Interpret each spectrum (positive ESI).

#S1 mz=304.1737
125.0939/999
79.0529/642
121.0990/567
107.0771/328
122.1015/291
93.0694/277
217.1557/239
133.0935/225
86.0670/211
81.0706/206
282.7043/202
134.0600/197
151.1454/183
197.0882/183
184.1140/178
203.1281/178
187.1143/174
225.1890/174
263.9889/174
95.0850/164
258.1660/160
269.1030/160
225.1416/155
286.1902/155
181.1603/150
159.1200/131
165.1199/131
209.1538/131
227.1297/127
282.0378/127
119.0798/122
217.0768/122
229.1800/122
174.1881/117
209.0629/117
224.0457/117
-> Precursor loses CH2O2 to 258.1660. Low-mass fragments fit 95.0850 C7H11+, 93.0694 C7H9+. tR 3.4 min.

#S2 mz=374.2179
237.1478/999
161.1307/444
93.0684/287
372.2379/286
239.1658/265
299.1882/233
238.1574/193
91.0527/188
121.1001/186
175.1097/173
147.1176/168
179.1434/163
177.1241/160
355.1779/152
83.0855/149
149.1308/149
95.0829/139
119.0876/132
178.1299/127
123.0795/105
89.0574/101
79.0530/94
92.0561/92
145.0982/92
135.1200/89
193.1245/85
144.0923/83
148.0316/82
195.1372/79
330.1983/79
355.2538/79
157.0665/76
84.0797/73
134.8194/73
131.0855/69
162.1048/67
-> Best ion formula, uncertain: C18H32NO7+. This ion alone may not settle the call. Confidence 0.70. tR 3.4 min.
Fragment ions: 79.0530: C6H7+; 83.0855: C6H11+; 91.0527: C7H7+; 93.0684: C7H9+; 121.1001: C9H13+; 123.0795: C8H11O+; 131.0855: C10H11+; 149.1308: C11H17+; 161.1307: C12H17+; 175.1097: C12H15O+; 195.1372: C12H19O2+; 237.1478: C14H21O3+; 238.1574: C17H20N+; 239.1658: C17H21N+•

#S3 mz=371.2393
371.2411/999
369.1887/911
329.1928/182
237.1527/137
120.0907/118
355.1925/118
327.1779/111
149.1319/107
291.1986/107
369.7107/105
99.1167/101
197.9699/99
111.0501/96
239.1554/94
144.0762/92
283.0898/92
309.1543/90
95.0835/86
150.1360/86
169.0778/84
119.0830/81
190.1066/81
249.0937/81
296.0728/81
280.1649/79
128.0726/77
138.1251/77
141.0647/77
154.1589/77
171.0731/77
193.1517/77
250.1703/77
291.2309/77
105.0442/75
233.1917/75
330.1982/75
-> Low-mass fragments fit 149.1319 C11H17+, 144.0762 C5H10N3O2+, 141.0647 C6H9N2O2+, 105.0442 C6H5N2+, 99.1167 C7H15+. tR 3.4 min.

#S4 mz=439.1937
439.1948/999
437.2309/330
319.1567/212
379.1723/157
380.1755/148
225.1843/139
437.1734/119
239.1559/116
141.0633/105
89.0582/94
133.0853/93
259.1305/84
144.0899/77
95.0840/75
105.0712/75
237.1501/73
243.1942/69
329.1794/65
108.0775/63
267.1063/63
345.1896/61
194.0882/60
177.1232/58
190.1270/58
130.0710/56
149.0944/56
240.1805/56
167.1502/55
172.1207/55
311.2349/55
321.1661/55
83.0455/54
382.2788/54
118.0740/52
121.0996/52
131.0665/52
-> Low-mass fragments fit 133.0853 C6H13O3+. Possible markers: 133.0853 (polyethylene glycol unit). tR 3.4 min.

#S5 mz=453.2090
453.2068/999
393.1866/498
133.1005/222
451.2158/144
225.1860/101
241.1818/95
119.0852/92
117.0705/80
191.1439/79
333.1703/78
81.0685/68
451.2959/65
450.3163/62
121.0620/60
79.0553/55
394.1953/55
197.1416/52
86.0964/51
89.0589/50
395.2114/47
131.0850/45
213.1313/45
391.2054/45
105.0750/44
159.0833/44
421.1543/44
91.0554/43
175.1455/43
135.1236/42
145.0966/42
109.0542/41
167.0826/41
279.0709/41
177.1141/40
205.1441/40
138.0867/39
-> Precursor loses C2H4O2 to 393.1866. Low-mass fragments fit 145.0966 C6H13N2O2+, 133.1005 C10H13+, 131.0850 C10H11+, 119.0852 C9H11+, 89.0589 C4H9O2+. tR 3.5 min.

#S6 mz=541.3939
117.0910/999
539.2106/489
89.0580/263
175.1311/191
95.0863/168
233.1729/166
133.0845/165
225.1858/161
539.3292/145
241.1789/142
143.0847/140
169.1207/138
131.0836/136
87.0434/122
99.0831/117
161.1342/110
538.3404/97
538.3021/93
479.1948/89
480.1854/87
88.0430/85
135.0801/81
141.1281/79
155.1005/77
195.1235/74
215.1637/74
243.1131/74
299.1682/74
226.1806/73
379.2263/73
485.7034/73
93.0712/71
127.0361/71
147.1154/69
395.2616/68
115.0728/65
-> Ion C27H57O10+, likely [M+H]+ of C27H56O10; structure open. Confidence 0.75. tR 3.5 min.
Fragment ions: 87.0434: C4H7O2+; 117.0910: C6H13O2+; 133.0845: C6H13O3+; 135.0801: C9H11O+; 143.0847: C11H11+; 147.1154: C11H15+; 169.1207: C10H17O2+; 175.1311: C9H19O3+; 215.1637: C12H23O3+; 233.1729: C12H25O4+; 241.1789: C14H25O3+; 299.1682: C12H27O8+; 395.2616: C19H39O8+
Ranked candidates for C27H56O10 [M+H]+: PPG (9), CC(O)COC(C)COC(C)COC(C)COC(C)COC(C)COC(C)COC(C)COC(C)CO: 0.43; CCCCCCCCCOCCOCCOCCOCCOCCOCCOCCOCCOCCO: 0.03; CCCCCCCCCC(O)COCCOCCOCCOCCOCCOCCOCCOCCO: 0.03; none of these: 0.51

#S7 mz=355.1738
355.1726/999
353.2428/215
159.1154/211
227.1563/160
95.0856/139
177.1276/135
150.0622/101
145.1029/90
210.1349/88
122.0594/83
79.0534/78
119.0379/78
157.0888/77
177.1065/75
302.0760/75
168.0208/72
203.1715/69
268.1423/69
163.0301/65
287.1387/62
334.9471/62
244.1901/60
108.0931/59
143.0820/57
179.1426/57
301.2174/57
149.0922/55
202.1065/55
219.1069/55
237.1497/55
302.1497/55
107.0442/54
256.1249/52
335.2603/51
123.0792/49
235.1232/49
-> Low-mass fragments fit 159.1154 C12H15+, 123.0792 C8H11O+, 122.0594 C7H8NO+, 79.0534 C6H7+. tR 3.5 min.

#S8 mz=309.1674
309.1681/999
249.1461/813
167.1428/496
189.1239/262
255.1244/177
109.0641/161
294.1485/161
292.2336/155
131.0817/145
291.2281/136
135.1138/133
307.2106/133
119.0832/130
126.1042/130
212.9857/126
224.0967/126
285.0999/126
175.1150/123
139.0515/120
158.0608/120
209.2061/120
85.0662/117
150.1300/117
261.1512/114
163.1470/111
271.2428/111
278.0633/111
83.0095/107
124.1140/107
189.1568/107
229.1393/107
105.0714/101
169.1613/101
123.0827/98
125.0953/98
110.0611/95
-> Precursor loses C2H4O2 to 249.1461. Low-mass fragments fit 163.1470 C12H19+, 125.0953 C8H13O+, 109.0641 C7H9O+. tR 3.5 min.

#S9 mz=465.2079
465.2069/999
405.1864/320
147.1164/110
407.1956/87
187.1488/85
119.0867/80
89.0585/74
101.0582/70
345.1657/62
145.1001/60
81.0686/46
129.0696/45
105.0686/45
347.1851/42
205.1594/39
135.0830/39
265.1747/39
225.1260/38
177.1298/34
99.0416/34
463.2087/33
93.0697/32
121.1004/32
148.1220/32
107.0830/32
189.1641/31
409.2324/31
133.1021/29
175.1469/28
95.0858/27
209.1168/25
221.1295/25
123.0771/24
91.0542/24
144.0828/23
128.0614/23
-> Best ion formula, uncertain: C22H34NaO9+. This scan alone may not settle the call. Confidence 0.83. tR 3.6 min.
Fragment ions: 81.0686: C6H9+; 89.0585: C4H9O2+; 91.0542: C7H7+; 93.0697: C7H9+; 95.0858: C7H11+; 99.0416: C3H8NaO2+; 101.0582: C5H9O2+; 105.0686: C8H9+; 121.1004: C9H13+; 123.0771: C6H12NaO+; 129.0696: C10H9+; 145.1001: C11H13+; 147.1164: C11H15+; 175.1469: C13H19+; 209.1168: C12H17O3+; 225.1260: C16H17O+; 265.1747: C14H26NaO3+; 345.1657: C18H26NaO5+; 405.1864: C20H30NaO7+; 465.2069: precursor

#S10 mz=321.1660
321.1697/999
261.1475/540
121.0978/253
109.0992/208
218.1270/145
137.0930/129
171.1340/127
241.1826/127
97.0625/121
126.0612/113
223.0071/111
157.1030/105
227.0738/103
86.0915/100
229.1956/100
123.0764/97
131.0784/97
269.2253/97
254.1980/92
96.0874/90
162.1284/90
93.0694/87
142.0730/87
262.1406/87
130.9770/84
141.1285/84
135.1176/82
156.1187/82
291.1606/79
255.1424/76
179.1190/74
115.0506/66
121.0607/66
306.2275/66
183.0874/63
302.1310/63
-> Low-mass fragments fit 93.0694 C7H9+. tR 3.6 min.

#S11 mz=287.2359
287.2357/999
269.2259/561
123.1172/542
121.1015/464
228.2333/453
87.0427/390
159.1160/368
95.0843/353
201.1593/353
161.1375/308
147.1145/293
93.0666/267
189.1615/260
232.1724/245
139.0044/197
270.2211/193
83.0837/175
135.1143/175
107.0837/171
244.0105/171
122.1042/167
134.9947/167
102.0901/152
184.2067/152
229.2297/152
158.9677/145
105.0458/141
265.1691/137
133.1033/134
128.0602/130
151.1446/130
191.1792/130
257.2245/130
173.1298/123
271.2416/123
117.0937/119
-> Best ion formula, uncertain: C20H31O+. Some main peaks are unassigned, so the spectrum may be mixed. tR 3.6 min.

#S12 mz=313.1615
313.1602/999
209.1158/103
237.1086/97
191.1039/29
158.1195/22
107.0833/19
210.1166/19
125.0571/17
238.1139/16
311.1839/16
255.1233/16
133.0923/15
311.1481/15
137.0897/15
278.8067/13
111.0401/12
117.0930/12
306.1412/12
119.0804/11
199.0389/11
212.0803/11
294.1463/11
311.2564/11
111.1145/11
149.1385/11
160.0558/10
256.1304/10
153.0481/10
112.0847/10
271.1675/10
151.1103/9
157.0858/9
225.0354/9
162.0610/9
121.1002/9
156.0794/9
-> Best ion formula, uncertain: C14H26NaO6+. Confidence 0.79. tR 3.6 min.
Fragment ions: 111.0401: C4H8NaO2+; 121.1002: C9H13+; 125.0571: C5H10NaO2+; 151.1103: C10H15O+; 157.0858: C8H13O3+; 191.1039: C10H16NaO2+; 209.1158: C12H17O3+; 237.1086: C11H18NaO4+; 313.1602: precursor

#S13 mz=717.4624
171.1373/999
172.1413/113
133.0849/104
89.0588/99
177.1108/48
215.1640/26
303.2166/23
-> [M+H]+ of C34H68O15, probably CCCCCCCC(=O)OCCOCCOCCOCCOCCOCCOCCOCCOCCOCCOCCOCCOCCO. Confidence 0.75. tR 3.8 min.
Fragment ions: 89.0588: C4H9O2+; 133.0849: C6H13O3+; 171.1373: C10H19O2+; 177.1108: C8H17O4+
Ranked candidates for C34H68O15 [M+H]+: CCCCCCCC(=O)OCCOCCOCCOCCOCCOCCOCCOCCOCCOCCOCCOCCOCCO: 0.75; none of these: 0.25

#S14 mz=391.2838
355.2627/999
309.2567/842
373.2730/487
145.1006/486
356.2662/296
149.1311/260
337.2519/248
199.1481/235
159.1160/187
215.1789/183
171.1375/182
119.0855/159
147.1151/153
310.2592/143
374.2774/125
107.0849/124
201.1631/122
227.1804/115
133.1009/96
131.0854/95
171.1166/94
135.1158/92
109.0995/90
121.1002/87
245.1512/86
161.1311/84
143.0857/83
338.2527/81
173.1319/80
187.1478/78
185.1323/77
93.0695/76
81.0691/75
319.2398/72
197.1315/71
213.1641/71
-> Ion formula C24H39O4+; adduct and structure open. tR 3.8 min.

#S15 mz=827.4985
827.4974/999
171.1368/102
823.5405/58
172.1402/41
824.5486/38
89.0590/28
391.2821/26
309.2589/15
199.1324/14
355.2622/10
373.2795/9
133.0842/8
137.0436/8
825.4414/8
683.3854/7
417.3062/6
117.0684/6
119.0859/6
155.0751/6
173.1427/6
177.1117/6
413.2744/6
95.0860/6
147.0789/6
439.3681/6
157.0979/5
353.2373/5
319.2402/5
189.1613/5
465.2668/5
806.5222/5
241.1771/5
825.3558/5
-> Low-mass fragments fit 171.1368 C10H19O2+, 89.0590 C4H9O2+. Possible markers: 89.0590 (polyethylene glycol unit). tR 3.8 min.

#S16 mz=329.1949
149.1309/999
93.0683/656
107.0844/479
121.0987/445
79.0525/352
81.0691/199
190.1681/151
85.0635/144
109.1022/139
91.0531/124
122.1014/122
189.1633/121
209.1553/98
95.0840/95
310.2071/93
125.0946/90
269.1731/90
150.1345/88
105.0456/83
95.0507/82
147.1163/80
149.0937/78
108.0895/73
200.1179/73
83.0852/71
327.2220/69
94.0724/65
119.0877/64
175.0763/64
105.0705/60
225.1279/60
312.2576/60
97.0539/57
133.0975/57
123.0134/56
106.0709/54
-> Ion C17H29O6+, likely [M+H]+ of C17H28O6; structure open. This scan alone may not settle the call. Confidence 0.84. tR 3.9 min.
Fragment ions: 81.0691: C6H9+; 83.0852: C6H11+; 85.0635: C5H9O+; 91.0531: C7H7+; 95.0840: C7H11+; 107.0844: C8H11+; 125.0946: C8H13O+; 147.1163: C11H15+; 149.1309: C11H17+; 189.1633: C14H21+; 269.1731: C15H25O4+

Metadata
Sample origin: Homo sapiens
Instrument: maXis
Preparation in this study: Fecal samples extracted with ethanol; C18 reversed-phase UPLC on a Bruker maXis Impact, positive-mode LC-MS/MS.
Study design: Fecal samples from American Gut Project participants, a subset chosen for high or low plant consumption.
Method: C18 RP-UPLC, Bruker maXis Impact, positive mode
Extract: ethanol
Material: feces
Project: AGP high/low plant consumption subset
Repository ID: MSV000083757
